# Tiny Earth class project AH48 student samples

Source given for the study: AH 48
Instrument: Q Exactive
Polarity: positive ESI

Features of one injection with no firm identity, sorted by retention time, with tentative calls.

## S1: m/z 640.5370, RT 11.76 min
strong (>30%): 89.0599 133.0862
medium (5-30%): 57.0705 [C4H9+] 71.0860 [C5H11+] 73.0652 [C4H9O+] 83.0859 [C6H11+] 85.1014 [C6H13+] 97.1014 [C7H13+] 117.0911 [C6H13O2+] 177.1125
weak (<5%): 69.0703 [C5H9+] 87.0442 [C4H7O2+]
[M+NH4]+ of C34H70O9; a weak lead is CCCCCCCCCCCCCCCCCCOCCOCCOCCOCCOCCOCCOCCOCCO or something close to it. Class: Organooxygen compounds.
Ranked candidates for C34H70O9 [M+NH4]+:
- CCCCCCCCCCCCCCCCCCOCCOCCOCCOCCOCCOCCOCCOCCO: 0.62
- none of these: 0.38

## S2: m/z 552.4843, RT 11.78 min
strong (>30%): 89.0599 133.0862
medium (5-30%): 57.0705 [C4H9+] 71.0860 [C5H11+] 73.0652 [C4H9O+] 85.1014 [C6H13+] 97.1011 [C7H13+] 177.1122 283.1759 [C12H27O7+]
weak (<5%): 83.0859 [C6H11+]
[M+NH4]+ of C30H62O7; a weak lead is CCCCCCCCCCCCCCCCCCOCCOCCOCCOCCOCCOCCO or something close to it. Class: Organooxygen compounds.
Ranked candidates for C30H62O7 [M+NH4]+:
- CCCCCCCCCCCCCCCCCCOCCOCCOCCOCCOCCOCCO: 0.67
- none of these: 0.33

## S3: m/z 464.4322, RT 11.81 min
strong (>30%): 89.0600 133.0862 195.1230 [C8H19O5+]
medium (5-30%): 57.0705 [C4H9+] 71.0860 [C5H11+] 85.1014 [C6H13+] 107.0708 [C4H11O3+] 151.0975 [C6H15O4+] 177.1128 447.4059 [C26H55O5+ (NH3 lost)]
weak (<5%): 83.0860 [C6H11+]
[M+NH4]+ of C26H54O5; a weak lead is 2-[2-[2-(2-octadecoxyethoxy)ethoxy]ethoxy]ethanol, CCCCCCCCCCCCCCCCCCOCCOCCOCCOCCO or something close to it. Class: Organooxygen compounds.
Ranked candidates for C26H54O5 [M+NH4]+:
- 2-[2-[2-(2-octadecoxyethoxy)ethoxy]ethoxy]ethanol, CCCCCCCCCCCCCCCCCCOCCOCCOCCOCCO: 0.68
- none of these: 0.32

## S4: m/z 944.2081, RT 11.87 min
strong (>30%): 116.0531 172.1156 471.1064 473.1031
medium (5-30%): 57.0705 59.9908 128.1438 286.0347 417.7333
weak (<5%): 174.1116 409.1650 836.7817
Unknown.

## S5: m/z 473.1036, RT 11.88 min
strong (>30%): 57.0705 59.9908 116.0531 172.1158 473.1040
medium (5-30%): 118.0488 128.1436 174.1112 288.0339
Unassigned.

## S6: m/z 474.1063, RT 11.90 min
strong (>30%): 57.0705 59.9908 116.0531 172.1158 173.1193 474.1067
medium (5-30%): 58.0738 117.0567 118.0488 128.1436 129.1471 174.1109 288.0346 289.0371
Not annotated.
